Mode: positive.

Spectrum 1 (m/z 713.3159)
strong (>30%): 136.0755 [C8H10NO+] 216.1228 [C10H18NO4+]
medium (5-30%): 81.0699 [C6H9+] 84.0807 [C5H10N+] 99.0439 [C5H7O2+] 102.0912 [C5H12NO+] 115.0388 [C5H7O3+] 123.1166 [C9H15+] 159.0650 [C7H11O4+] 166.1588 [C11H20N+] 202.1071 [C9H16NO4+] 285.1802 [C14H25N2O4+] 298.2004 [C16H28NO4+] 499.3008
Annotation?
Ion C34H45N6O11+, likely [M+H]+ of C34H44N6O11; structure open. Class: Polypeptides. A better scan would help confirm this. Confidence 0.86. Eluted at 145 s.
Chance of each structure for C34H44N6O11 [M+H]+: CC(C)CC(NC(=O)C1CCC(=O)N1)C(=O)NC(CO)C(=O)NC(Cc1ccc(O)cc1)C(=O)NCC(=O)NC(Cc1ccc(O)cc1)C(=O)O (in silico) (0.12); something else (0.88)

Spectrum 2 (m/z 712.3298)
strong (>30%): 136.0757 [C8H10NO+]
medium (5-30%): 86.0601 [C4H8NO+] 86.0965 [C5H12N+] 193.0968 [C10H13N2O2+] 205.0970 [C11H13N2O2+] 221.0925 [C11H13N2O3+] 223.1077 [C11H15N2O3+] 312.1548 [C14H22N3O5+] 429.2133 447.2236 457.2084 475.2183 [C23H31N4O7+] 532.2401 [C25H34N5O8+ loss of C9H12N2O2]
weak (<5%): 171.0766 [C7H11N2O3+]
Annotation?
Ion C34H46N7O10+, likely [M+H]+ of C34H45N7O10; structure open. Confidence 0.88. Eluted at 139 s.
Chance of each structure for C34H45N7O10 [M+H]+: CC(C)CC(NC(=O)C1CCC(=O)N1)C(=O)NC(CO)C(=O)NC(Cc1ccc(O)cc1)C(=O)NCC(=O)NC(Cc1ccc(O)cc1)C(N)=O (in silico) (0.11); CCC(C)C(NC(=O)C1CCC(=O)N1)C(=O)NC(CO)C(=O)NC(Cc1ccc(O)cc1)C(=O)NCC(=O)NC(Cc1ccc(O)cc1)C(N)=O (in silico) (0.03); something else (0.86)

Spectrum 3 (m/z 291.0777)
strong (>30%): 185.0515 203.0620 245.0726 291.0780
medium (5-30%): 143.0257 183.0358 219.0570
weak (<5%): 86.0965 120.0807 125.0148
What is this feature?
Likely calcium adduct ion: CaC13H17NO4+. Confidence 0.58. Eluted at 152 s.

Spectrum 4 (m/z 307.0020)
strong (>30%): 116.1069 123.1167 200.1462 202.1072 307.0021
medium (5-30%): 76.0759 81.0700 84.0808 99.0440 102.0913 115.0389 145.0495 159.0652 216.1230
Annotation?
Composition C10H9ClN4NaO2S+; not identified further. Another ion of the same compound would help confirm this. Much of the strong signal is not assigned to this ion. Eluted at 134 s.

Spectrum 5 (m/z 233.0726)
strong (>30%): 233.0726 [C13H14O2P+ (precursor)]
medium (5-30%): 91.0542 125.0151 183.0358 185.0515 203.0620
weak (<5%): 113.0710 143.0256 [C6H8O2P+ loss of C7H6] 173.0364 215.0619 215.1180
What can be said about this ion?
Ion C13H14O2P+, likely [M+H]+ of C13H13O2P; structure open. Class: Benzene and substituted derivatives. Confidence 0.76. Eluted at 153 s.
Chance of each structure for C13H13O2P [M+H]+: (Diphenylphosphoryl)methanol, O=P(CO)(c1ccccc1)c1ccccc1 (0.46); something else (0.54)

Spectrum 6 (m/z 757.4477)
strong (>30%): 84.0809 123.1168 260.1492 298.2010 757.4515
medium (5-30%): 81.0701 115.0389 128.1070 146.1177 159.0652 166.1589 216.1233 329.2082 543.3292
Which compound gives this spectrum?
Small ions: 166.1589 C11H20N+, 146.1177 C7H16NO2+, 128.1070 C7H14NO+, 123.1168 C9H15+, 115.0389 C5H7O3+, 84.0809 C5H10N+, 81.0701 C6H9+. Ranked ion formulas (unconfirmed): C38H65N2O13+, score 0.14. Eluted at 156 s.

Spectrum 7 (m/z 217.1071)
strong (>30%): 111.0441 [C6H7O2+ loss of C4H10O3] 155.0702 [C8H11O3+ loss of C2H6O2] 173.0809 [C8H13O4+ loss of C2H4O] 217.1068 [C10H17O5+ (precursor)]
medium (5-30%): 83.0493 [C5H7O+ loss of C5H10O4] 85.0648 [C5H9O+ loss of C5H8O4] 89.0599 [C4H9O2+ loss of C6H8O3] 101.0597 [C5H9O2+ loss of C5H8O3] 102.0914 103.0948 120.0808 129.0546 [C6H9O3+ loss of C4H8O2] 189.1026 199.0985
Identity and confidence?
Tentatively Lactone G (AA-DEG), O=C1CCCCC(=O)OCCOCCO1 (C10H16O5, [M+H]+). Confidence 0.61. Eluted at 134 s.
Chance of each structure for C10H16O5 [M+H]+: Lactone G (AA-DEG), O=C1CCCCC(=O)OCCOCCO1 (0.61); something else (0.39)

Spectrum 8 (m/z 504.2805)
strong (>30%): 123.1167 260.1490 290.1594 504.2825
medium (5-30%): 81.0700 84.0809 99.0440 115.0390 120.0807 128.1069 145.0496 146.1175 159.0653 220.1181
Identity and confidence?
Ranked ion formulas (unconfirmed): C24H42NO10+, score 0.81. Under C24H42NO10+: fragment formulas: 290.1594 C13H24NO6+, 260.1490 C12H22NO5+, 220.1181 C9H18NO5+, 159.0653 C7H11O4+, 145.0496 C6H9O4+, 123.1167 C9H15+, 115.0390 C5H7O3+, 99.0440 C5H7O2+, 81.0700 C6H9+. Eluted at 140 s.

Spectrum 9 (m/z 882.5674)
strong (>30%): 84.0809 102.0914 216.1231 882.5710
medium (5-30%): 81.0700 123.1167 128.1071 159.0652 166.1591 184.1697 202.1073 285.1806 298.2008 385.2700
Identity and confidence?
Small ions: 166.1591 C11H20N+, 128.1071 C7H14NO+, 123.1167 C9H15+, 102.0914 C5H12NO+, 84.0809 C5H10N+, 81.0700 C6H9+. Eluted at 144 s.

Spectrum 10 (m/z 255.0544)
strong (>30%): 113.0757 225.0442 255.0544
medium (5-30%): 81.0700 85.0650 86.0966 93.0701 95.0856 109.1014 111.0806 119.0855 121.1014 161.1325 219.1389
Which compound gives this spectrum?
Reads as siloxane background ion. A better scan would help confirm this. Confidence 0.93. Eluted at 154 s.

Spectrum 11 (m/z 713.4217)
strong (>30%): 216.1230 [C10H18NO4+] 298.2007 [C16H28NO4+] 713.4220 [C36H61N2O12+ (precursor)]
medium (5-30%): 81.0700 [C6H9+] 84.0808 [C5H10N+] 102.0913 [C5H12NO+] 115.0389 [C5H7O3+] 123.1167 [C9H15+] 159.0652 [C7H11O4+] 166.1590 [C11H20N+] 202.1073 [C9H16NO4+] 242.1383 [C12H20NO4+] 285.1804 [C14H25N2O4+] 499.3011 [C25H43N2O8+]
Annotation?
Best ion formula, uncertain: C36H61N2O12+. Confidence 0.67. Eluted at 147 s.

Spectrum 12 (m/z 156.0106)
strong (>30%): 92.0495 [C6H6N+ loss of O2S] 108.0444 [C6H6NO+ loss of OS] 110.0601
medium (5-30%): 86.0967 156.0115 [C6H6NO2S+ (precursor)]
weak (<5%): 78.0340 79.0181 [C5H3O+ loss of CH3NOS] 80.0495 86.0600 96.0444 [C5H6NO+ loss of COS] 97.0646 114.0550 128.0817 138.0555
Annotation?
Ion C6H6NO2S+, likely [M+H]+ of C6H5NO2S; structure open. Confidence 0.85. Eluted at 137 s.

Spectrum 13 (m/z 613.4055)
strong (>30%): 116.1070 [C6H14NO+] 613.4058 [C32H57N2O9+ (precursor)]
medium (5-30%): 81.0700 [C6H9+] 84.0809 [C5H10N+] 102.0913 [C5H12NO+] 123.1167 [C9H15+] 142.1227 [C8H16NO+] 216.1231 [C10H18NO4+] 298.2010 [C16H28NO4+]
weak (<5%): 86.0965 159.0652 166.1589 202.1074 399.2850 [C21H39N2O5+]
What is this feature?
Ion C32H57N2O9+, likely [M+H]+ of C32H56N2O9; structure open. Confidence 0.77. Eluted at 133 s.

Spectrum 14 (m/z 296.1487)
strong (>30%): 131.0941 296.1487 [C15H22NO5+ (precursor)]
medium (5-30%): 102.0914 [C5H12NO+ loss of C10H10O4] 130.0863 [C6H12NO2+ loss of C9H10O3] 139.0864
weak (<5%): 81.0700 84.0809 85.0887 86.0966 [C5H12N+] 112.0755 123.1167 [C9H15+ loss of C6H7NO5] 127.0866 129.1023 142.0861
Which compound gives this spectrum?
Best ion formula, uncertain: C15H22NO5+. A better scan would help confirm this. Confidence 0.69. Eluted at 140 s.

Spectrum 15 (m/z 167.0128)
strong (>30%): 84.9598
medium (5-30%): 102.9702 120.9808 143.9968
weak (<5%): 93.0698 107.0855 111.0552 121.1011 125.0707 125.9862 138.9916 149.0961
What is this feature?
Reads as inorganic or metal-containing ion. Confidence 0.80. Eluted at 158 s.

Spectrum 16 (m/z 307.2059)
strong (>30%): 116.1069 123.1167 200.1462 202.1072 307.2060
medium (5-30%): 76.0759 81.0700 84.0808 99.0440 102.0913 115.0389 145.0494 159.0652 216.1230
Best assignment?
Small ions: 123.1167 C9H15+, 116.1069 C6H14NO+, 102.0913 C5H12NO+, 99.0440 C5H7O2+, 84.0808 C5H10N+, 81.0700 C6H9+, 76.0759 C3H10NO+. Eluted at 133 s.

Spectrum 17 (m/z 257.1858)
strong (>30%): 139.0753 [C8H11O2+ loss of C5H14N2O] 195.1379 [C12H19O2+ loss of CH6N2O] 240.1594 [C13H22NO3+ loss of NH3] 241.1434
medium (5-30%): 111.0804 [C7H11O+ loss of C6H14N2O2] 151.1481 [C11H19+ loss of C2H6N2O3] 223.1329
weak (<5%): 83.0856 93.0699 95.0855 97.0648 109.1012 149.1323 167.1431
What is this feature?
Ion C13H25N2O3+, likely [M+NH4]+ of C13H21NO3; structure open. Confidence 0.83. Eluted at 165 s.

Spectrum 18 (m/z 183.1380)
strong (>30%): 97.0649 [C6H9O+ loss of C5H10O] 113.9637 121.1012 [C9H13+ loss of C2H6O2] 123.1168 [C9H15+ loss of C2H4O2] 131.9743 147.1169 [C11H15+ loss of 2 H2O] 159.9692 165.1275 [C11H17O+ loss of H2O]
medium (5-30%): 81.0701 [C6H9+ loss of C5H10O2] 95.0855 [C7H11+ loss of C4H8O2] 105.0699 [C8H9+ loss of C3H10O2] 107.0855 [C8H11+ loss of C3H8O2] 141.9587 183.1373 [C11H19O2+ (precursor)]
Identity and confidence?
Ion C11H19O2+, likely [M+H]+ of C11H18O2; structure open. Confidence 0.76. Eluted at 151 s.
Chance of each structure for C11H18O2 [M+H]+: CC1(C)CCCC2(C)OC(=O)CC12 (0.09); 6-(3-hexenyl)tetrahydro-2H-pyran-2-one, CCC=CCCC1CCCC(=O)O1 (0.07); something else (0.84)

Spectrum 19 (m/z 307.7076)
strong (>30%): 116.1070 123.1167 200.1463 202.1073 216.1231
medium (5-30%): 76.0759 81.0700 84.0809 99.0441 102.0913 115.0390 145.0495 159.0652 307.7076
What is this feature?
Small ions: 99.0441 C5H7O2+, 84.0809 C5H10N+, 81.0700 C6H9+, 76.0759 C3H10NO+. Eluted at 133 s.

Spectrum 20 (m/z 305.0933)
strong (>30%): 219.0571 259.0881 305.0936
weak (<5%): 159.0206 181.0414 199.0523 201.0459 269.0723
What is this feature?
Neutral losses: CH2O2 to 259.0881. Ranked ion formulas (unconfirmed): C16H18O4P+, score 0.58; C15H14FN2O4+, score 0.23; C17H18ClO3+, score 0.19. Top candidate: [M+H]+ of C16H17O4P. Eluted at 164 s.

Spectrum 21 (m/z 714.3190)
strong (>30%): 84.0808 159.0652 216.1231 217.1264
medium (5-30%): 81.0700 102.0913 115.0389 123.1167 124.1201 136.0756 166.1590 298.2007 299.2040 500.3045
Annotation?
Small ions: 166.1590 C11H20N+, 136.0756 C8H10NO+, 123.1167 C9H15+, 115.0389 C5H7O3+, 102.0913 C5H12NO+, 84.0808 C5H10N+, 81.0700 C6H9+. Eluted at 146 s.

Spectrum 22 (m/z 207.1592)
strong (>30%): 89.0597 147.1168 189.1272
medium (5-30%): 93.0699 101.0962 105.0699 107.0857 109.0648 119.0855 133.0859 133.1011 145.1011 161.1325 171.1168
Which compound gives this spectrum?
Composition C10H23O4+; not identified further. Much of the strong signal is not assigned to this ion. Eluted at 156 s.

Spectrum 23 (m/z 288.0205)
strong (>30%): 108.0444 [C6H6NO+ loss of C4H5ClN2O2S] 109.0478 156.0114 [C6H6NO2S+ loss of C4H5ClN2O] 157.0149 288.0201 [C10H11ClN3O3S+ (precursor)]
medium (5-30%): 158.0068 159.0102 [C6H7O3S+ loss of C4H4ClN3]
weak (<5%): 79.0181 92.0494 [C6H6N+ loss of C4H5ClN2O3S] 93.0527 110.0600 111.0634 132.0137 133.0177
What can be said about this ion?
Tentatively Cc1onc(NS(=O)(=O)c2ccc(N)cc2)c1Cl (C10H10ClN3O3S, [M+H]+). Confidence 0.65. Eluted at 135 s.
Chance of each structure for C10H10ClN3O3S [M+H]+: Cc1onc(NS(=O)(=O)c2ccc(N)cc2)c1Cl (0.65); something else (0.35)

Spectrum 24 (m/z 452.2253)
strong (>30%): 84.0809 [C5H10N+] 298.2009 [C16H28NO4+ loss of C5H7NaO4]
medium (5-30%): 123.1168 [C9H15+] 166.1591 [C11H20N+] 452.2256 [C21H35NNaO8+ (precursor)]
weak (<5%): 81.0700 86.0965 110.0964 115.0390 120.0809 133.0495 242.1383 320.1844
Best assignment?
Tentatively COC(=O)CCC(=O)OCCN1C(C)(C)CC(OC(=O)CCC(=O)OC)CC1(C)C (C21H35NO8, [M+Na]+). Confidence 0.52. Eluted at 145 s.
Chance of each structure for C21H35NO8 [M+Na]+: COC(=O)CCC(=O)OCCN1C(C)(C)CC(OC(=O)CCC(=O)OC)CC1(C)C (0.52); something else (0.48)

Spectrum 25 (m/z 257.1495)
strong (>30%): 102.0914 [C5H12NO+ loss of C7H9NO3] 123.1168 [C9H15+ loss of C3H6N2O4] 193.1385
medium (5-30%): 81.0701 [C6H9+ loss of C6H12N2O4] 84.0445 [C4H6NO+ loss of C8H15NO3] 84.0809 [C5H10N+ loss of C7H11NO4] 85.0649 [C5H9O+ loss of C7H12N2O3] 86.0965 [C5H12N+ loss of C7H9NO4] 145.0496 [C6H9O4+ loss of C6H12N2] 146.1176 [C7H16NO2+ loss of C5H5NO2] 197.1284 [C10H17N2O2+ loss of C2H4O2] 202.1073 [C9H16NO4+ loss of C3H5N]
weak (<5%): 124.1202 128.1066 [C7H14NO+ loss of C5H7NO3]
Best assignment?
Best ion formula, uncertain: C12H21N2O4+. Another ion of the same compound would help confirm this. Confidence 0.74. Eluted at 143 s.

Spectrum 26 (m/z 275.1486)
strong (>30%): 81.0700 [C6H9+ loss of C7H14O6] 95.0855 [C7H11+ loss of C6H12O6] 102.0913 123.0804 [C8H11O+ loss of C5H12O5] 123.1167 [C9H15+ loss of C4H8O6] 185.1172 [C10H17O3+ loss of C3H6O3] 193.1016 233.1651 257.0725
medium (5-30%): 85.0649 [C5H9O+ loss of C8H14O5] 143.0941 151.0755 [C9H11O2+ loss of C4H12O4] 202.1075 213.1124 [C11H17O4+ loss of C2H6O2]
Identity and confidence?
Best ion formula, uncertain: C13H23O6+. Confidence 0.60. Eluted at 163 s.
Chance of each structure for C13H22O6 [M+H]+: bis(2-hydroxyethyl) 2-propylidenehexanedioate, CCC=C(CCCC(=O)OCCO)C(=O)OCCO (0.14); COC(=O)OCCC1CC(COC(=O)OC)C1(C)C (0.08); methyl 5-acetyloxy-4,4-dimethoxyoct-2-enoate, CCCC(OC(C)=O)C(C=CC(=O)OC)(OC)OC (0.04); COC1OC(COC(C)=O)C(C)C(C)C1OC(C)=O (0.03); something else (0.71)

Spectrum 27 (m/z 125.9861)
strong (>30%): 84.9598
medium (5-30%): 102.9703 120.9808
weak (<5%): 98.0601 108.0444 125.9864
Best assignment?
Likely calcium adduct ion: CaC3H4NO2+. Confidence 0.65. Eluted at 143 s.

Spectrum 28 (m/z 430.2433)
strong (>30%): 216.1229 [C10H18NO4+] 430.2432 [C21H36NO8+ (precursor)]
medium (5-30%): 81.0699 [C6H9+] 84.0808 [C5H10N+ tetrahydropyridinium (piperidine type)] 99.0439 [C5H7O2+] 102.0912 [C5H12NO+] 115.0388 [C5H7O3+ from *C(=O)CCC(=O)OC] 123.1166 [C9H15+] 159.0651 [C7H11O4+ from *CCOC(=O)CCC(=O)OC]
weak (<5%): 95.0854 133.0493 176.0915 242.1383 [C12H20NO4+ loss of C9H16O4] 298.2004
What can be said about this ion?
Likely COC(=O)CCC(=O)OCCN1C(C)(C)CC(OC(=O)CCC(=O)OC)CC1(C)C (C21H35NO8, [M+H]+). Class: Carboxylic acids and derivatives. Confidence 0.78. Eluted at 144 s.
Chance of each structure for C21H35NO8 [M+H]+: COC(=O)CCC(=O)OCCN1C(C)(C)CC(OC(=O)CCC(=O)OC)CC1(C)C (0.78); something else (0.22)

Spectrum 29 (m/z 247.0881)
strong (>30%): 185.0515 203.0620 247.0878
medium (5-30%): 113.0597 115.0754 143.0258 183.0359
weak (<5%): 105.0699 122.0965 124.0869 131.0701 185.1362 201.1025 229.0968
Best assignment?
Ranked ion formulas (unconfirmed): C14H16O2P+, score 0.73; C10H13F2N2O3+, score 0.12. Eluted at 162 s.

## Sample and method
Source: Homo sapiens
MS platform: Q Exactive
Method: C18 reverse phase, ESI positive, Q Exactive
Material: tooth powder
Clinical group: no disease reported
Extract: methanol-water (1:1)
Study: phase2 1000 teeth
Tags: Teeth, Stains
